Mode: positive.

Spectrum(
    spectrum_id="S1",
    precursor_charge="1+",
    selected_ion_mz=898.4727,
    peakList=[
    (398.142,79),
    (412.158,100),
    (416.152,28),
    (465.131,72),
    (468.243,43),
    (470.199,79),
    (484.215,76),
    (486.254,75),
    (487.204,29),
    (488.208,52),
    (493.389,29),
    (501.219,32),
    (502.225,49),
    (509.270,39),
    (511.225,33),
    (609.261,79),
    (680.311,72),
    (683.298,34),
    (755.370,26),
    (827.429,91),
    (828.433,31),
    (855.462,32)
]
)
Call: Formula: undetermined. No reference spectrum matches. Observed at 474 s.

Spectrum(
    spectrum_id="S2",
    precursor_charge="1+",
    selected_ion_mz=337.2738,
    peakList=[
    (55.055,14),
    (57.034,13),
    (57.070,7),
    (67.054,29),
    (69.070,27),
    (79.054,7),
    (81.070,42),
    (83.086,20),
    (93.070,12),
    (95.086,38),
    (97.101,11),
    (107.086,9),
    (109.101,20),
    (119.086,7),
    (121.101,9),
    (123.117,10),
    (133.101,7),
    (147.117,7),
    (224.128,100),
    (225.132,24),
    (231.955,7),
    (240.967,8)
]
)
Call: The ion is C21H37O3+. Estimated probability 0.93. Observed at 474 s.
Peaks:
- 55.055: C4H7+
- 57.034: C3H5O+
- 57.070: C4H9+
- 67.054: C5H7+
- 69.070: C5H9+
- 79.054: C6H7+
- 81.070: C6H9+
- 83.086: C6H11+
- 93.070: C7H9+
- 95.086: C7H11+
- 97.101: C7H13+
- 107.086: C8H11+
- 109.101: C8H13+
- 119.086: C9H11+
- 121.101: C9H13+
- 123.117: C9H15+
- 133.101: C10H13+
- 147.117: C11H15+

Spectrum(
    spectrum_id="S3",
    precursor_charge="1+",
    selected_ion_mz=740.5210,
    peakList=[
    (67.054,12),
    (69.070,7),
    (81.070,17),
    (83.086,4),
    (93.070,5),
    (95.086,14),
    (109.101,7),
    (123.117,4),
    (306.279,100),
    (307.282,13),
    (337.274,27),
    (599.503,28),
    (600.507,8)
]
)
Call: Ion C41H75NO8P+, likely [M+H]+ of C41H74NO8P; structure open. Class: Glycerophospholipids. Estimated probability 0.99. Observed at 475 s.
Peaks:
- 67.054: C5H7+
- 69.070: C5H9+
- 81.070: C6H9+
- 83.086: C6H11+
- 93.070: C7H9+
- 95.086: C7H11+
- 109.101: C8H13+
- 123.117: C9H15+
- 306.279: C20H36NO+
- 337.274: C21H37O3+
- 599.503: C39H67O4+
Structure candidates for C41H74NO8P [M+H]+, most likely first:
- LNAPE 18:2/N-18:2, CCCCCC=CCC=CCCCCCCCC(=O)NCCOP(=O)(O)OCC(O)COC(=O)CCCCCCCC=CCC=CCCCCC: 0.30
- not listed: 0.70

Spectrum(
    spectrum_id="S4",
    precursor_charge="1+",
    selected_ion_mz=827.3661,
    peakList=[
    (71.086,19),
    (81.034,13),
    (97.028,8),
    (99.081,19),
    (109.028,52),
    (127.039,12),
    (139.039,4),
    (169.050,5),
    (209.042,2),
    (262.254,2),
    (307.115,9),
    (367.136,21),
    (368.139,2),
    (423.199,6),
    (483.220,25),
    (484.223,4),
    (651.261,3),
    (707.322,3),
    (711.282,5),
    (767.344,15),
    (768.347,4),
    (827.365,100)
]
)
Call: Ion C38H60NaO18+, likely [M+Na]+ of C38H60O18; structure open. Estimated probability 0.87. Observed at 475 s.
Peaks:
- 71.086: C5H11+
- 81.034: C5H5O+
- 97.028: C5H5O2+
- 99.081: C6H11O+
- 109.028: C6H5O2+
- 127.039: C6H7O3+
- 139.039: C7H7O3+
- 169.050: C8H9O4+
- 209.042: C8H10NaO5+
- 307.115: C14H20NaO6+
- 367.136: C16H24NaO8+
- 423.199: C20H32NaO8+
- 483.220: C22H36NaO10+
- 651.261: C30H44NaO14+
- 711.282: C32H48NaO16+
- 767.344: C36H56NaO16+ (loss of C2H4O2)
- 827.365: precursor

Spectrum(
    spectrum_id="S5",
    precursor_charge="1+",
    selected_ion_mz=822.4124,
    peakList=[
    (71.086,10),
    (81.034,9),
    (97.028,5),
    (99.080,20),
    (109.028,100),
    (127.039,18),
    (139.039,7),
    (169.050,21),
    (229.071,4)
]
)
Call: Ion C38H64NO18+, likely [M+NH4]+ of C38H60O18; structure open. Estimated probability 0.88. Observed at 475 s.
Peaks:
- 71.086: C5H11+
- 81.034: C5H5O+
- 97.028: C5H5O2+
- 99.080: C6H11O+
- 109.028: C6H5O2+
- 127.039: C6H7O3+
- 139.039: C7H7O3+
- 169.050: C8H9O4+
- 229.071: C10H13O6+

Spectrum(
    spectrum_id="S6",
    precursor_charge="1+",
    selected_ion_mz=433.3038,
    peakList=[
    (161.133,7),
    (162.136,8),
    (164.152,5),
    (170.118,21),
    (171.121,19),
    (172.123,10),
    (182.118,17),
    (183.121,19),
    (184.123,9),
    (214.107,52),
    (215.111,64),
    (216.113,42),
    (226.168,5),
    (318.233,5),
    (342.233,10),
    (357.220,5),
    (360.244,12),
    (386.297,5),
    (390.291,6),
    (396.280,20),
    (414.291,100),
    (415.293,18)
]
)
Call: Low-mass fragments fit 170.118 C9H16NO2+, 161.133 C12H17+. Formula: undetermined. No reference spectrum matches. Observed at 476 s.

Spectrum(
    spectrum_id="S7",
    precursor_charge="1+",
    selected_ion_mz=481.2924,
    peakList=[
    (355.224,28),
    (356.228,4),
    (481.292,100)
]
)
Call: Ion C28H42NaO5+, likely [M+Na]+ of C28H42O5; structure open. Class: Prenol lipids. Estimated probability 0.84. Observed at 476 s.
Peaks:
- 355.224: C21H32NaO3+
- 481.292: precursor
Structure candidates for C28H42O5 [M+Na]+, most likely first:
- Chaxine B, CC(C)C(C)C=CC(C)C1CCC2C(=CC(=O)OC3(C)CCC(O)CC3=O)C(=O)CCC21C: 0.30
- CC(C)C(C)C=CC(C)C1CCC2C(=CC(=O)OC3CCC(C)(O)C(=O)C3)C(=O)CCC21C: 0.05
- not listed: 0.65

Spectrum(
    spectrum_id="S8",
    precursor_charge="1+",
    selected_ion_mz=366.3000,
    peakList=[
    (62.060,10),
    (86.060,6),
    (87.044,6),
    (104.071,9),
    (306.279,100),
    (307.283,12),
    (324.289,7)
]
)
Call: Ion C22H40NO3+, likely [M+H]+ of C22H39NO3; structure open. Class: Fatty Acyls. Estimated probability 0.84. Observed at 479 s.
Peaks:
- 62.060: C2H8NO+
- 86.060: C4H8NO+
- 87.044: C4H7O2+
- 104.071: C4H10NO2+
- 306.279: C20H36NO+ (loss of C2H4O2)
- 324.289: C20H38NO2+ (loss of C2H2O)
Structure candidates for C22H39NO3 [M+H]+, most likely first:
- CCCCCC=CCC=CCCCCCCCC(=O)NCCOC(C)=O (in silico): 0.22
- not listed: 0.78

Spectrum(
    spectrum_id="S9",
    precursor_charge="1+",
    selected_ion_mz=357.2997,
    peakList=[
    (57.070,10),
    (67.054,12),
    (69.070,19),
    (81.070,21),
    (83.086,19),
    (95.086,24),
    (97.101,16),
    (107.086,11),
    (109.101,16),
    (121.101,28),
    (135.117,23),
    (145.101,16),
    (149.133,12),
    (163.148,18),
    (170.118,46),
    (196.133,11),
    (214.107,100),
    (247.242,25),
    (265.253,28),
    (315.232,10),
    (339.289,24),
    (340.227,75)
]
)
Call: The ion is C21H41O4+. Class: Glycerolipids. Estimated probability 1.00. Observed at 479 s.
Peaks:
- 57.070: C4H9+
- 67.054: C5H7+
- 69.070: C5H9+
- 81.070: C6H9+
- 83.086: C6H11+
- 95.086: C7H11+
- 97.101: C7H13+
- 107.086: C8H11+
- 109.101: C8H13+
- 121.101: C9H13+
- 135.117: C10H15+
- 145.101: C11H13+
- 149.133: C11H17+
- 163.148: C12H19+
- 247.242: C18H31+
- 265.253: C18H33O+ (loss of C3H8O3)
- 339.289: C21H39O3+ (loss of H2O)

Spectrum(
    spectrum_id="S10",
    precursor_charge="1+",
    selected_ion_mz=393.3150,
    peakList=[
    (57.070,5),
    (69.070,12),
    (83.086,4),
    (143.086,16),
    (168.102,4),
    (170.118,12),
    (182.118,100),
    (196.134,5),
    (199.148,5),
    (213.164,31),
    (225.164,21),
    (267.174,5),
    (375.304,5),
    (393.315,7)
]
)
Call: Ion formula probably C28H41O+. This scan alone may not settle the call. Much of the strong signal is not assigned to this ion. Observed at 479 s.

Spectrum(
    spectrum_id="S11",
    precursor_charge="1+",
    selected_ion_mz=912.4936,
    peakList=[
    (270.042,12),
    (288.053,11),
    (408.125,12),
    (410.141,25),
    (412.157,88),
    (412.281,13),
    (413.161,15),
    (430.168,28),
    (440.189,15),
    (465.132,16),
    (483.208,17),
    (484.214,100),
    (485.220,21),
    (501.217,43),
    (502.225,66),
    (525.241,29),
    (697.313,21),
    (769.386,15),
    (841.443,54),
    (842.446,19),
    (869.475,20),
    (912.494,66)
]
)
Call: Formula: undetermined. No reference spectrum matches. Observed at 480 s.

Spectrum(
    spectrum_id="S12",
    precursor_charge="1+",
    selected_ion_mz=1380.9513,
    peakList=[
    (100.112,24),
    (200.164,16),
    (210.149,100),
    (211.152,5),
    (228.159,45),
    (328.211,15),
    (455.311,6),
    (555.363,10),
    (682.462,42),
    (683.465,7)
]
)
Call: [2M+NH4]+ of C36H63N3O9; probably Enniatin A, CCC(C)C1C(=O)OC(C(C)C)C(=O)N(C)C(C(C)CC)C(=O)OC(C(C)C)C(=O)N(C)C(C(C)CC)C(=O)OC(C(C)C)C(=O)N1C or a near isomer. Class: Peptidomimetics. Another ion of the same compound would help confirm this. Estimated probability 0.84. Observed at 480 s.
Peaks:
- 100.112: C6H14N+
- 200.164: C11H22NO2+
- 210.149: C12H20NO2+
- 228.159: C12H22NO3+
- 328.211: C17H30NO5+
- 455.311: C24H43N2O6+

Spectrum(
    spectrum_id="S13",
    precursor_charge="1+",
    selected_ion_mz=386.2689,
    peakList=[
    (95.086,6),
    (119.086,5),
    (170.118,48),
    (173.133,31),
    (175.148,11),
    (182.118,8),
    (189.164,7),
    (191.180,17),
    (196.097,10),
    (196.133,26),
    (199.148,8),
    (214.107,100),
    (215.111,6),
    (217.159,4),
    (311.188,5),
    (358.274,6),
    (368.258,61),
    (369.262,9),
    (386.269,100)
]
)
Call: Ion C24H36NO3+, likely [M+H]+ of C24H35NO3; structure open. Estimated probability 0.92. Observed at 481 s.
Peaks:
- 95.086: C7H11+
- 119.086: C9H11+
- 170.118: C9H16NO2+
- 173.133: C13H17+
- 175.148: C13H19+
- 182.118: C10H16NO2+
- 189.164: C14H21+
- 191.180: C14H23+
- 196.097: C10H14NO3+
- 196.133: C11H18NO2+
- 199.148: C15H19+
- 217.159: C15H21O+
- 358.274: C23H36NO2+ (loss of CO)
- 368.258: C24H34NO2+ (loss of H2O)
- 386.269: precursor

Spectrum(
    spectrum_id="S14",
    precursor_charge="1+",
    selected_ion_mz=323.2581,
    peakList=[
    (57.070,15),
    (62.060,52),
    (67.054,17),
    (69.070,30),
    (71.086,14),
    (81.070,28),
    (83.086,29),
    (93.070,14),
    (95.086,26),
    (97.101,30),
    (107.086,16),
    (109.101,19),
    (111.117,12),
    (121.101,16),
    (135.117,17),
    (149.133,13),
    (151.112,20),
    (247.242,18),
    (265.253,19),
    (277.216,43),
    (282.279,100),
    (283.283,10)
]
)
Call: Ion C20H35O3+, likely [M+H]+ of C20H34O3; structure open. Estimated probability 0.81. Observed at 481 s.
Peaks:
- 57.070: C4H9+
- 67.054: C5H7+
- 69.070: C5H9+
- 71.086: C5H11+
- 81.070: C6H9+
- 83.086: C6H11+
- 93.070: C7H9+
- 95.086: C7H11+
- 97.101: C7H13+
- 107.086: C8H11+
- 109.101: C8H13+
- 111.117: C8H15+
- 121.101: C9H13+
- 135.117: C10H15+
- 149.133: C11H17+
- 151.112: C10H15O+
- 247.242: C18H31+ (loss of C2H4O3)
- 265.253: C18H33O+ (loss of C2H2O2)
- 277.216: C18H29O2+ (loss of C2H6O)

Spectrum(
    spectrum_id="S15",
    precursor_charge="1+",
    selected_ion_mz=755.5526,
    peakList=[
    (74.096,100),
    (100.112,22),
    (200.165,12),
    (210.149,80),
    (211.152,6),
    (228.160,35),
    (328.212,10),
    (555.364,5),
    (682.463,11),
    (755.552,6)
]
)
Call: Low-mass fragments fit 100.112 C6H14N+, 74.096 C4H12N+. Tentative formulas, best first: C40H75N4O9+ (score 0.28, explains 85%). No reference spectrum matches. Observed at 483 s.

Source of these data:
MS platform: Q Exactive
Run type: pooled QC
Method: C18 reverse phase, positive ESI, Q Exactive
Data set: Chemical and Genetic Fungal Diversity
